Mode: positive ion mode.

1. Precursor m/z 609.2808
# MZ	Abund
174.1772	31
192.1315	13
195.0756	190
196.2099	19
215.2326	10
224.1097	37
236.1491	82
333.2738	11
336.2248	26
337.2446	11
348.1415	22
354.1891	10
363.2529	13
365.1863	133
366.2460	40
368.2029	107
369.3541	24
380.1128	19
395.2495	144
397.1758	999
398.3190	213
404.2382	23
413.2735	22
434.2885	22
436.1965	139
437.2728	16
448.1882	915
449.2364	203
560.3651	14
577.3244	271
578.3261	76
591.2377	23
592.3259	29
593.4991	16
Tentatively Reserpine, COC(=O)C1C2CC3c4[nH]c5cc(OC)ccc5c4CCN3CC2CC(OC(=O)c2cc(OC)c(OC)c(OC)c2)C1OC or a related isomer (C33H40N2O9, [M+H]+). RT = 44 s Collision energy 35.
Ranked candidates for C33H40N2O9 [M+H]+: Reserpine, COC(=O)C1C2CC3c4[nH]c5cc(OC)ccc5c4CCN3CC2CC(OC(=O)c2cc(OC)c(OC)c(OC)c2)C1OC: 32% | none of these: 68%

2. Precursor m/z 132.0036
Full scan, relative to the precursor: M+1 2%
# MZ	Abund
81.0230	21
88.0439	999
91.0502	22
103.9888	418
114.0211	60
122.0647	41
Reads as inorganic or metal-containing ion. A better scan would help confirm this. RT = 50 s Collision energy 35.

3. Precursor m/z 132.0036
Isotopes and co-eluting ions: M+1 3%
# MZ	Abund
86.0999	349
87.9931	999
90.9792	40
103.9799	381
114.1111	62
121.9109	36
Reads as inorganic or metal-containing ion. A better scan would help confirm this. RT = 36 s Collision energy 35.

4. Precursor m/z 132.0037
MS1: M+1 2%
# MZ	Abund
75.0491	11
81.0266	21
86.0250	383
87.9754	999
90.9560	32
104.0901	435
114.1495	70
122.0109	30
Reads as inorganic or metal-containing ion. A better scan would help confirm this. RT = 45 s Collision energy 35.

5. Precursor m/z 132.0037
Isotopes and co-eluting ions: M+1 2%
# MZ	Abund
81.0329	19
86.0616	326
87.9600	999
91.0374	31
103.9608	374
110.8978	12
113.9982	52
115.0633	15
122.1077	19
Reads as inorganic or metal-containing ion. A better scan would help confirm this. RT = 38 s Collision energy 35.

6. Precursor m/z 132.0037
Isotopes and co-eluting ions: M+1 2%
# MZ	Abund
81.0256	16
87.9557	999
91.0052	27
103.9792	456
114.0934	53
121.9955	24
Reads as inorganic or metal-containing ion. RT = 41 s Collision energy 35.

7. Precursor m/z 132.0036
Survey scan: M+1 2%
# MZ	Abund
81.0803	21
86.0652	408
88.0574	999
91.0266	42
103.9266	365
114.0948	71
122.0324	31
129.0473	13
Reads as inorganic or metal-containing ion. A better scan would help confirm this. RT = 52 s Collision energy 35.

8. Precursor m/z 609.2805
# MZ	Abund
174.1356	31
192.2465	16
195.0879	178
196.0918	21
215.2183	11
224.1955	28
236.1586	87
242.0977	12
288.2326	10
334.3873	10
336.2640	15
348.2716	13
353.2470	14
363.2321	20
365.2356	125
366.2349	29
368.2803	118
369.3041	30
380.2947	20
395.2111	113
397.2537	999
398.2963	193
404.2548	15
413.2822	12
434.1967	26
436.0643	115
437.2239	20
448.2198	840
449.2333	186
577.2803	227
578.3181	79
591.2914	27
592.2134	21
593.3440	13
Best ion formula, uncertain: C33H41N2O9+. A better scan would help confirm this. RT = 48 s Collision energy 35.

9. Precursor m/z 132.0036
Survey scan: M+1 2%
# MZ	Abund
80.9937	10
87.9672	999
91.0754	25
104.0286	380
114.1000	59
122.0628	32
Reads as inorganic or metal-containing ion. A better scan would help confirm this. RT = 40 s Collision energy 35.

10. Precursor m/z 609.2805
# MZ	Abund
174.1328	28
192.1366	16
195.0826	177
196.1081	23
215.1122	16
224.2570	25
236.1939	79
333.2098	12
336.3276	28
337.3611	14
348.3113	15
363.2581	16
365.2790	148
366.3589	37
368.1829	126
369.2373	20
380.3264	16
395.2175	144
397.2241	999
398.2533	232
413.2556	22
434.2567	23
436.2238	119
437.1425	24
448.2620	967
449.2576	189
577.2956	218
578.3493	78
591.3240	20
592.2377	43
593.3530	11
[M+H]+ of C33H40N2O9; best candidate, uncertain: Reserpine, COC(=O)C1C2CC3c4[nH]c5cc(OC)ccc5c4CCN3CC2CC(OC(=O)c2cc(OC)c(OC)c(OC)c2)C1OC. A better scan would help confirm this. RT = 50 s Collision energy 35.
Ranked candidates for C33H40N2O9 [M+H]+: Reserpine, COC(=O)C1C2CC3c4[nH]c5cc(OC)ccc5c4CCN3CC2CC(OC(=O)c2cc(OC)c(OC)c(OC)c2)C1OC: 51% | Methoserpidine, COC(=O)C1C2CC3c4[nH]c5ccc(OC)cc5c4CCN3CC2CC(OC(=O)c2cc(OC)c(OC)c(OC)c2)C1OC: 15% | none of these: 34%

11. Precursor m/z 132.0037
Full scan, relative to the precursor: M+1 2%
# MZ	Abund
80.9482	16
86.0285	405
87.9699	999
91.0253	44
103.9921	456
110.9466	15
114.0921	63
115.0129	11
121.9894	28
Reads as inorganic or metal-containing ion. A better scan would help confirm this. RT = 43 s Collision energy 35.

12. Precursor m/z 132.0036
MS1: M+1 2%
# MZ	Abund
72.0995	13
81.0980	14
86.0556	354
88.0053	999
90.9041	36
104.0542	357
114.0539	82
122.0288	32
Reads as inorganic or metal-containing ion. A better scan would help confirm this. RT = 48 s Collision energy 35.

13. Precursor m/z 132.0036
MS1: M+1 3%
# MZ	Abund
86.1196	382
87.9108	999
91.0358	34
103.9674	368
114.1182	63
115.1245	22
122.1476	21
Reads as inorganic or metal-containing ion. A better scan would help confirm this. RT = 47 s Collision energy 35.

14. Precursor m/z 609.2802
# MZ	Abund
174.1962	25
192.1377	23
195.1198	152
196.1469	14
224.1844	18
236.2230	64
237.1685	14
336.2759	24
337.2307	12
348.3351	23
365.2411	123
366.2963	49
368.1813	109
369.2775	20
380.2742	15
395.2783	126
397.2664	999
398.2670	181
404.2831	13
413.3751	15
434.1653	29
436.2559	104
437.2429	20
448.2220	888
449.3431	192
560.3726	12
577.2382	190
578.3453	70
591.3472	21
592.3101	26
[M+H]+ of C33H40N2O9; best candidate, uncertain: Reserpine, COC(=O)C1C2CC3c4[nH]c5cc(OC)ccc5c4CCN3CC2CC(OC(=O)c2cc(OC)c(OC)c(OC)c2)C1OC. A better scan would help confirm this. RT = 46 s Collision energy 35.
Ranked candidates for C33H40N2O9 [M+H]+: Reserpine, COC(=O)C1C2CC3c4[nH]c5cc(OC)ccc5c4CCN3CC2CC(OC(=O)c2cc(OC)c(OC)c(OC)c2)C1OC: 66% | Methoserpidine, COC(=O)C1C2CC3c4[nH]c5ccc(OC)cc5c4CCN3CC2CC(OC(=O)c2cc(OC)c(OC)c(OC)c2)C1OC: 16% | COC(=O)C1C(OC)C(OC(=O)c2cc(OC)c(OC)c(OC)c2)CC2CCN3CCc4c([nH]c5cc(OC)ccc45)C3C21: 4% | none of these: 14%

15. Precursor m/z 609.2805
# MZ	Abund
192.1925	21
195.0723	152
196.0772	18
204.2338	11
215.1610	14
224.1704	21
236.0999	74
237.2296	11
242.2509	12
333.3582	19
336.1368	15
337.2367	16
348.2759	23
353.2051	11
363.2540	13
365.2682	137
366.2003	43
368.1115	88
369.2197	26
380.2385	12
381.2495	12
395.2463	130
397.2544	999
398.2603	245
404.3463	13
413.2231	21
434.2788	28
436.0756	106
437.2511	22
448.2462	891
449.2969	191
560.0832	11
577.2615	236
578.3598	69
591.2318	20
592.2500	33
Best ion formula, uncertain: C33H41N2O9+. A better scan would help confirm this. RT = 43 s Collision energy 35.

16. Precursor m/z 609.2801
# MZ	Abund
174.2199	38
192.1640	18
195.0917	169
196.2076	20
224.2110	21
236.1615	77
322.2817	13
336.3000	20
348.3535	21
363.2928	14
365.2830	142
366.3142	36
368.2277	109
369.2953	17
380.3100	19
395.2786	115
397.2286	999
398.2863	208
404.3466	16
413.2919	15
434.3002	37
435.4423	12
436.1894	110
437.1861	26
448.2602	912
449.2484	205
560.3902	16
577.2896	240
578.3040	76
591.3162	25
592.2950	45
[M+H]+ of C33H40N2O9; best candidate, uncertain: Reserpine, COC(=O)C1C2CC3c4[nH]c5cc(OC)ccc5c4CCN3CC2CC(OC(=O)c2cc(OC)c(OC)c(OC)c2)C1OC. A better scan would help confirm this. RT = 39 s Collision energy 35.
Ranked candidates for C33H40N2O9 [M+H]+: Reserpine, COC(=O)C1C2CC3c4[nH]c5cc(OC)ccc5c4CCN3CC2CC(OC(=O)c2cc(OC)c(OC)c(OC)c2)C1OC: 50% | Methoserpidine, COC(=O)C1C2CC3c4[nH]c5ccc(OC)cc5c4CCN3CC2CC(OC(=O)c2cc(OC)c(OC)c(OC)c2)C1OC: 11% | none of these: 39%

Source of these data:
Study organism: Cucurbita maxima
Instrument: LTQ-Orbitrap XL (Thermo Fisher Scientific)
Run details: isolate: KDRI2022_SE67_CM0001; treatment: boiled; tissue: fruit
Data set: LC-MS analysis of boiled squash
Repository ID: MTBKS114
